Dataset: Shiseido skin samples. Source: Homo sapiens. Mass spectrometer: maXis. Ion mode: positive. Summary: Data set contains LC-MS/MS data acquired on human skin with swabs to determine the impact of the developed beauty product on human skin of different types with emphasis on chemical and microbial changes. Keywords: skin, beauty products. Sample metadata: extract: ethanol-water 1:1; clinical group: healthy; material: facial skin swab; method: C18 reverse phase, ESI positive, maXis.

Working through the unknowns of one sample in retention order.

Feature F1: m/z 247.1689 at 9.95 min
[124.088, 100 C6H10N3+ / 125.087, 5 / 126.009, 3 / 145.964, 3 / 148.090, 3 / 165.114, 10 C8H13N4+ / 166.144, 4 / 177.104, 2 / 189.110, 8 / 206.135, 3 / 247.168, 29 precursor]
Call: Best ion formula, uncertain: C12H19N6+. A better scan would help confirm this.

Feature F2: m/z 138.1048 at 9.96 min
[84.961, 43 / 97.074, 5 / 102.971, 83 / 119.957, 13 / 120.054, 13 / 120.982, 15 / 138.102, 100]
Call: C7H12N3+; most likely C7H11N3 as [M+H]+. No structure assigned.

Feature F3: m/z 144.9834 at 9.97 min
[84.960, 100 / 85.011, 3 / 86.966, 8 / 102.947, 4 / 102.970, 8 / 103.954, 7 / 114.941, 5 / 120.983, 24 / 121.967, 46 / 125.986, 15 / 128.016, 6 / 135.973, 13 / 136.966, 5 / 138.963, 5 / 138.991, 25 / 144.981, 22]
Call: Likely inorganic or metal-containing ion.

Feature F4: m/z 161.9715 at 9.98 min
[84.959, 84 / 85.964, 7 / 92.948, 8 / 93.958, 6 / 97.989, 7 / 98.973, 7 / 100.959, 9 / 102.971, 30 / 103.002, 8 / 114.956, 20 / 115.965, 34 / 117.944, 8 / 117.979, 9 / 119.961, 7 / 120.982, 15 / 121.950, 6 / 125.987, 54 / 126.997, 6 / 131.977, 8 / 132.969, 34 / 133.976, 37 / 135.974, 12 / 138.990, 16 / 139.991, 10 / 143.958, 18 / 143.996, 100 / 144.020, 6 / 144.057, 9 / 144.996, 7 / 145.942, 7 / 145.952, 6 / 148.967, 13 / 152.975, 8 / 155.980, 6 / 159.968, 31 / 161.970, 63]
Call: Likely inorganic or metal-containing ion.

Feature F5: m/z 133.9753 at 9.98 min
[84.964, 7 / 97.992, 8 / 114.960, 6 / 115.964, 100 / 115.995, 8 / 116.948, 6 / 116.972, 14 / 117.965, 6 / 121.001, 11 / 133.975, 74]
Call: Likely inorganic or metal-containing ion. A better scan would help confirm this.

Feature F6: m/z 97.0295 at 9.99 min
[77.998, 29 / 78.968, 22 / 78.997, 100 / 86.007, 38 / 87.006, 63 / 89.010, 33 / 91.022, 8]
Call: Best ion formula, uncertain: C5H5O2+. A better scan would help confirm this. Much of the strong signal is not assigned to this ion.

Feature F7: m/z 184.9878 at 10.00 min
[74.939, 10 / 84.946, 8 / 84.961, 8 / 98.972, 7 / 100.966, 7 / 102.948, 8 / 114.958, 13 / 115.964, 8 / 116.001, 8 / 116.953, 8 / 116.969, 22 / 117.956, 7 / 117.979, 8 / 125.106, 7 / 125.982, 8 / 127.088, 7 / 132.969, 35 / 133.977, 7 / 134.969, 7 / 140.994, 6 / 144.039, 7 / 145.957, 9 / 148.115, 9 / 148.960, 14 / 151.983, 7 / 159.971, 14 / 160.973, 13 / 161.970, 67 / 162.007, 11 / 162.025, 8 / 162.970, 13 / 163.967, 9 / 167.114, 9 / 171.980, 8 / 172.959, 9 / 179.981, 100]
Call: Likely inorganic or metal-containing ion. A better scan would help confirm this.

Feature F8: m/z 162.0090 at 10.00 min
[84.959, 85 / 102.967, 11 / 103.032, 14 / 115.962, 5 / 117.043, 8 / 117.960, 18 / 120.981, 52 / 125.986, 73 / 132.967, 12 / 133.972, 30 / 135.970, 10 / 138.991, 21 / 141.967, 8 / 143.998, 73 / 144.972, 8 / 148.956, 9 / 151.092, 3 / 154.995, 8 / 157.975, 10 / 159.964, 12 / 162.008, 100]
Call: Likely inorganic or metal-containing ion.
